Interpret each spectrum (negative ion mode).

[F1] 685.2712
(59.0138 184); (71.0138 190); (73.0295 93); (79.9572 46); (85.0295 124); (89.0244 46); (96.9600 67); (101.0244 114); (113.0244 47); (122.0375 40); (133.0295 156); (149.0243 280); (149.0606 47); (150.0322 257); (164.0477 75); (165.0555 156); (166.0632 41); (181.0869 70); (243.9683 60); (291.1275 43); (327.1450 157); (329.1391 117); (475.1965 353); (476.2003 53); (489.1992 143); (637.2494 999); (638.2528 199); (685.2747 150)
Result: By mass alone: 101.0244 C4H5O3-, 85.0295 C4H5O2-, 73.0295 C3H5O2-, 71.0138 C3H3O2-, 59.0138 C2H3O2-. CE 27.5.

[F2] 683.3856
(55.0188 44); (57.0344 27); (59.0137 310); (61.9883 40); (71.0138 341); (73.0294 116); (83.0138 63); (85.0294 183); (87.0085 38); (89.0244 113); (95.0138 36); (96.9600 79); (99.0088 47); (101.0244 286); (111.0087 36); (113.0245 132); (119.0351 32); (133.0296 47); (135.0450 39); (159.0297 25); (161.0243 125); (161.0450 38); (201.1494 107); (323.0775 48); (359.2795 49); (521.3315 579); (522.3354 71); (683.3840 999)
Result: Likely formula C32H60O15 ([M-H]-, ion C32H59O15-). Confidence 0.92. CE 27.5.
Peaks:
  55.0188 C3H3O-
  57.0344 C3H5O-
  59.0137 C2H3O2-
  71.0138 C3H3O2-
  73.0294 C3H5O2-
  83.0138 C4H3O2-
  85.0294 C4H5O2-
  87.0085 C3H3O3-
  89.0244 C3H5O3-
  95.0138 C5H3O2-
  99.0088 C4H3O3-
  101.0244 C4H5O3-
  111.0087 C5H3O3-
  113.0245 C5H5O3-
  119.0351 C4H7O4-
  133.0296 C8H5O2-
  135.0450 C8H7O2-
  159.0297 C6H7O5-
  161.0243 C9H5O3-
  161.0450 C6H9O5-
  201.1494 C11H21O3-
  323.0775 C15H15O8-
  683.3840 C32H59O15- precursor

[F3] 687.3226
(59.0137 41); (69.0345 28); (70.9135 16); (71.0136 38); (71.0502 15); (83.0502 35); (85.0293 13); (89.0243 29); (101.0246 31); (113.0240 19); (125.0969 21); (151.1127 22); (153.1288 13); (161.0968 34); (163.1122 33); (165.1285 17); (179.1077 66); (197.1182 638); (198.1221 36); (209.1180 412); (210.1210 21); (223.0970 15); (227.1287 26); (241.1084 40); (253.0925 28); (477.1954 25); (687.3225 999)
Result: Likely formula C33H52O15 ([M-H]-, ion C33H51O15-). Confidence 0.86. CE 27.5.
Peaks:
  59.0137 C2H3O2-
  69.0345 C4H5O-
  71.0136 C3H3O2-
  83.0502 C5H7O-
  89.0243 C3H5O3-
  101.0246 C4H5O3-
  161.0968 C11H13O-
  179.1077 C11H15O2-
  197.1182 C11H17O3-
  209.1180 C12H17O3-
  227.1287 C12H19O4-
  241.1084 C12H17O5-
  253.0925 C9H17O8-
  687.3225 C33H51O15- precursor

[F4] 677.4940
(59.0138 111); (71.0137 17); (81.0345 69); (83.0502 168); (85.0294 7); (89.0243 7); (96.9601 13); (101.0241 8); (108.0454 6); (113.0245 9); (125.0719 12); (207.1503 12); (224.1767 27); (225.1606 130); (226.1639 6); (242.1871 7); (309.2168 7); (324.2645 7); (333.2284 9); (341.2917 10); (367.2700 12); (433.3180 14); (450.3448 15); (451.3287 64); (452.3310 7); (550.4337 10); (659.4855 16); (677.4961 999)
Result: Ion formula probably C36H65N6O6-. Confidence 0.81. CE 27.5.
Peaks:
  59.0138 C2H3O2-
  71.0137 C3H3O2-
  81.0345 C5H5O-
  83.0502 C5H7O-
  85.0294 C4H5O2-
  89.0243 C3H5O3-
  101.0241 C4H5O3-
  113.0245 C5H5O3-
  125.0719 C6H9N2O-
  207.1503 C12H19N2O-
  224.1767 C12H22N3O-
  225.1606 C12H21N2O2-
  242.1871 C12H24N3O2-
  333.2284 C17H33O6-
  341.2917 C18H37N4O2-
  433.3180 C24H41N4O3-
  450.3448 C24H44N5O3-
  451.3287 C24H43N4O4-
  550.4337 C30H56N5O4- (loss of C6H9NO2)
  659.4855 C36H63N6O5- (loss of H2O)
  677.4961 C36H65N6O6- precursor

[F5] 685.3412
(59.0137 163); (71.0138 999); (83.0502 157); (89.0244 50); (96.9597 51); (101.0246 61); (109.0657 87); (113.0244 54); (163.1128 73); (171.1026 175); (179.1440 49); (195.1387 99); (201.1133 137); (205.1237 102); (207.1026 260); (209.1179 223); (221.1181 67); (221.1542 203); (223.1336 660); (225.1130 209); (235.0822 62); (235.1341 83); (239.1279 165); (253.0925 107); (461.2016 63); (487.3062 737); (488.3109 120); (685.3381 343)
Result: Ion formula probably C34H53O14-. Confidence 0.81. CE 27.5.
Peaks:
  59.0137 C2H3O2-
  71.0138 C3H3O2-
  83.0502 C5H7O-
  89.0244 C3H5O3-
  101.0246 C4H5O3-
  109.0657 C7H9O-
  113.0244 C5H5O3-
  163.1128 C11H15O-
  171.1026 C9H15O3-
  179.1440 C12H19O-
  195.1387 C12H19O2-
  201.1133 C10H17O4-
  205.1237 C13H17O2-
  207.1026 C12H15O3-
  209.1179 C12H17O3-
  221.1181 C13H17O3-
  221.1542 C14H21O2-
  223.1336 C13H19O3-
  225.1130 C12H17O4-
  235.0822 C9H15O7-
  235.1341 C14H19O3-
  253.0925 C9H17O8-
  487.3062 C29H43O6- (loss of C5H10O8)
  685.3381 C34H53O14- precursor

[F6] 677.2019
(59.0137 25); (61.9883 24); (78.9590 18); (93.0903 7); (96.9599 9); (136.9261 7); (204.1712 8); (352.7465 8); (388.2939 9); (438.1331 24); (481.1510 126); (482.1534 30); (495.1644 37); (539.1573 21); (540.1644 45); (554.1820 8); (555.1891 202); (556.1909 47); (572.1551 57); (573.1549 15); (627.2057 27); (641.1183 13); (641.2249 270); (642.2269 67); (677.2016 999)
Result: Neutral losses: HCl to 641.2249. By mass alone: 59.0137 C2H3O2-. CE 27.5.

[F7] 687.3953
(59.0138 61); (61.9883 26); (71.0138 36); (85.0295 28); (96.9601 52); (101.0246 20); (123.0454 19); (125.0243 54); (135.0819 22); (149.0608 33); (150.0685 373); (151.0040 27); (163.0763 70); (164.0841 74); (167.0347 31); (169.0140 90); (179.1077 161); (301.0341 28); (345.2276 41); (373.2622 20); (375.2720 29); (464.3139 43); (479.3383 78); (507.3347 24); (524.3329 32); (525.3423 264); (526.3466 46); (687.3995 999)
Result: Neutral losses: C6H10O5 to 525.3423. By mass alone: 135.0819 C9H11O-, 123.0454 C7H7O2-, 101.0246 C4H5O3-, 85.0295 C4H5O2-, 71.0138 C3H3O2-, 59.0138 C2H3O2-. CE 27.5.

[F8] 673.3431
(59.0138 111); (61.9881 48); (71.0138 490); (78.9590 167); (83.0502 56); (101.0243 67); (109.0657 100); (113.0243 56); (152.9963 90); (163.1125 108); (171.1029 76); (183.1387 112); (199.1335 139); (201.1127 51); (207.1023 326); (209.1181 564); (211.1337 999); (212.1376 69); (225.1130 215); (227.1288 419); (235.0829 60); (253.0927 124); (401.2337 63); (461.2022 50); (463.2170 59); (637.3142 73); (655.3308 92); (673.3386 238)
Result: A weak lead: MGDG 24:4;O4, C33H54O14, [M-H]-. Confidence 0.51. CE 27.5.
Peaks:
  59.0138 C2H3O2-
  71.0138 C3H3O2-
  83.0502 C5H7O-
  101.0243 C4H5O3-
  109.0657 C7H9O-
  113.0243 C5H5O3-
  163.1125 C11H15O-
  171.1029 C9H15O3-
  183.1387 C11H19O2-
  199.1335 C11H19O3-
  201.1127 C10H17O4-
  207.1023 C12H15O3-
  209.1181 C12H17O3-
  211.1337 C12H19O3-
  225.1130 C12H17O4-
  227.1288 C12H19O4-
  235.0829 C9H15O7-
  253.0927 C9H17O8-
  401.2337 C24H33O5-
  461.2022 C21H33O11-
  673.3386 C33H53O14- precursor

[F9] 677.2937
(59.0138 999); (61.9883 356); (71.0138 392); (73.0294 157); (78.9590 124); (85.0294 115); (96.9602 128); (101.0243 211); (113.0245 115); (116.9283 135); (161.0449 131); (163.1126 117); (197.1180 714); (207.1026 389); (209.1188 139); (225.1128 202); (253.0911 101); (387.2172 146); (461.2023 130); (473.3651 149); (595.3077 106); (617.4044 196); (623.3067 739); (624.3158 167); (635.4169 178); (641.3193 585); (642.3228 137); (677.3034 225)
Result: Neutral losses: HCl to 641.3193. By mass alone: 113.0245 C5H5O3-, 101.0243 C4H5O3-, 85.0294 C4H5O2-, 73.0294 C3H5O2-, 71.0138 C3H3O2-, 59.0138 C2H3O2-. CE 27.5.

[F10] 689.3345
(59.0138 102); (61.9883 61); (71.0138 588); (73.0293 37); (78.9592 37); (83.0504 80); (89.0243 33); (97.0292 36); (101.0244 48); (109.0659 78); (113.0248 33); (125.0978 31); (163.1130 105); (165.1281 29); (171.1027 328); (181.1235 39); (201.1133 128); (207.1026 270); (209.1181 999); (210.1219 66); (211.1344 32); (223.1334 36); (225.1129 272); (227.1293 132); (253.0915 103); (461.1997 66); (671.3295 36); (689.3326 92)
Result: By mass alone: 171.1027 C9H15O3-, 163.1130 C11H15O-, 109.0659 C7H9O-, 83.0504 C5H7O-, 71.0138 C3H3O2-, 59.0138 C2H3O2-. CE 27.5.

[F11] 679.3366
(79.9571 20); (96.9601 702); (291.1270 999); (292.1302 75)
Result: Formula candidates: C32H55O13S- (96% of fragment height). Under C32H55O13S-: fragments: 291.1270 C13H23O5S-, 96.9601 HO4S-. CE 27.5.

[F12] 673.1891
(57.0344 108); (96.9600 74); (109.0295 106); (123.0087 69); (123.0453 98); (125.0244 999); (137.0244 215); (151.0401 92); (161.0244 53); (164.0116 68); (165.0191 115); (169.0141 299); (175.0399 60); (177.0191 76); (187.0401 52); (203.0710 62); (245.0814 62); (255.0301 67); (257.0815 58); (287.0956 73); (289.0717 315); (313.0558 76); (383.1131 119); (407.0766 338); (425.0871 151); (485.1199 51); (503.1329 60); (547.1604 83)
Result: Likely formula C36H34O13 ([M-H]-, ion C36H33O13-). Confidence 0.80. CE 27.5.
Peaks:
  57.0344 C3H5O-
  109.0295 C6H5O2-
  123.0453 C7H7O2-
  125.0244 C6H5O3-
  137.0244 C7H5O3-
  151.0401 C8H7O3-
  161.0244 C9H5O3-
  165.0191 C8H5O4-
  169.0141 C7H5O5-
  175.0399 C10H7O3-
  177.0191 C9H5O4-
  187.0401 C11H7O3-
  203.0710 C12H11O3-
  257.0815 C15H13O4-
  289.0717 C15H13O6-
  383.1131 C21H19O7-
  407.0766 C22H15O8-
  425.0871 C22H17O9-
  547.1604 C30H27O10- (loss of C6H6O3)

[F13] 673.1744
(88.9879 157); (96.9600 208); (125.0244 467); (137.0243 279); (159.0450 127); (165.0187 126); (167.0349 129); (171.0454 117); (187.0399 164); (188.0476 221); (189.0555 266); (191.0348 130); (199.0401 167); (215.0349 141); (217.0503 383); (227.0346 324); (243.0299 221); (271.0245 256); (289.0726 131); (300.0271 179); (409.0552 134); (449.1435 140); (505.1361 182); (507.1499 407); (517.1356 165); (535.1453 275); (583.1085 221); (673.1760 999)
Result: By mass alone: 125.0244 C6H5O3-. CE 27.5.

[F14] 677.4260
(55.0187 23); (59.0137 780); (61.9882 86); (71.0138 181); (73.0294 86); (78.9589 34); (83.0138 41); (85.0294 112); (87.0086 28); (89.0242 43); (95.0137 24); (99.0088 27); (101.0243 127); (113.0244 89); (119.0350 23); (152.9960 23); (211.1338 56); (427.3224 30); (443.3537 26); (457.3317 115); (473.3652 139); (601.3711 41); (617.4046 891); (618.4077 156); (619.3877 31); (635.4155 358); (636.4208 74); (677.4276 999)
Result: The ion is C38H61O10-. Likely class: Prenol lipids. Confidence 1.00. CE 27.5.
Peaks:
  59.0137 C2H3O2-
  71.0138 C3H3O2-
  73.0294 C3H5O2-
  83.0138 C4H3O2-
  85.0294 C4H5O2-
  89.0242 C3H5O3-
  101.0243 C4H5O3-
  113.0244 C5H5O3-
  211.1338 C12H19O3-
  457.3317 C29H45O4-
  473.3652 C30H49O4-
  635.4155 C36H59O9- (loss of C2H2O)
  677.4276 C38H61O10- precursor

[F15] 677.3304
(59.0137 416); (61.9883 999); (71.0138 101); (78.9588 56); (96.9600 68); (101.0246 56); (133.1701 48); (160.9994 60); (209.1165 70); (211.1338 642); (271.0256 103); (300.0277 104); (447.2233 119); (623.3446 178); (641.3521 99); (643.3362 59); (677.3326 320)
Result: By mass alone: 101.0246 C4H5O3-, 71.0138 C3H3O2-, 59.0137 C2H3O2-. CE 27.5.

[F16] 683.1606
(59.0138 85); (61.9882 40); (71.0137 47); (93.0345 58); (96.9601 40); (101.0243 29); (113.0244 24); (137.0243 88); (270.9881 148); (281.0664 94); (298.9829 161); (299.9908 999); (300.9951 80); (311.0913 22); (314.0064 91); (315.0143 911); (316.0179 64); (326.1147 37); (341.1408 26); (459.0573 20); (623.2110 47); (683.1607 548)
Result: By mass alone: 93.0345 C6H5O-, 59.0138 C2H3O2-. CE 27.5.

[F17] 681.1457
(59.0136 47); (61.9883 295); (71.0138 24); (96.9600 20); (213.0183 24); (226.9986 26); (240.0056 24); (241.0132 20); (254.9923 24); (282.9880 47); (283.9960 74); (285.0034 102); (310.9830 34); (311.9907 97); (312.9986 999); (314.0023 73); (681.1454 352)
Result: Ion formula probably C33H29O16-. Confidence 0.83. CE 27.5.
Peaks:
  59.0136 C2H3O2-
  681.1454 C33H29O16- precursor

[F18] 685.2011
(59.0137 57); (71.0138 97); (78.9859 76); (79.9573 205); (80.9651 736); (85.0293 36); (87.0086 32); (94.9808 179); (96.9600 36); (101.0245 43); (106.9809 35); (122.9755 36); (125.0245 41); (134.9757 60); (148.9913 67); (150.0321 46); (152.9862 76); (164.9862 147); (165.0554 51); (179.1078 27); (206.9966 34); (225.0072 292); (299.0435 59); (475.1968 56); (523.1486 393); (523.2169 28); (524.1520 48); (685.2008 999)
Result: Neutral losses: C6H10O5 to 523.1486. By mass alone: 125.0245 C6H5O3-, 101.0245 C4H5O3-, 71.0138 C3H3O2-, 59.0137 C2H3O2-. CE 27.5.

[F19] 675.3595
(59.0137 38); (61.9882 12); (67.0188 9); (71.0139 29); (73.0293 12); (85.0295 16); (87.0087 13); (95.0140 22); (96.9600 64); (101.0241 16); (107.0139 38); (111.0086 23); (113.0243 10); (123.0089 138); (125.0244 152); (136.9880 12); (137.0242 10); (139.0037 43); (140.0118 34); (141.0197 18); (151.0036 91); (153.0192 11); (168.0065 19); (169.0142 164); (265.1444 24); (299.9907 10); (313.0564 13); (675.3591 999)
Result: Formula candidates: C33H55O14- (94% of fragment height); C37H55O9S- (100% of fragment height). Under C33H55O14-: fragments: 313.0564 C13H13O9-, 265.1444 C15H21O4-, 169.0142 C7H5O5-, 153.0192 C7H5O4-, 141.0197 C6H5O4-, 137.0242 C7H5O3-, 125.0244 C6H5O3-, 113.0243 C5H5O3-, 111.0086 C5H3O3-, 101.0241 C4H5O3-, 95.0140 C5H3O2-, 87.0087 C3H3O3-, 85.0295 C4H5O2-, 73.0293 C3H5O2-, 71.0139 C3H3O2-, 67.0188 C4H3O-, 59.0137 C2H3O2-. CE 27.5.

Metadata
Study organism: Camellia sinensis
MS platform: Q Exactive
Data set: Reference metabolome of Camellia sinensis, several tissues, redundant spectra removed
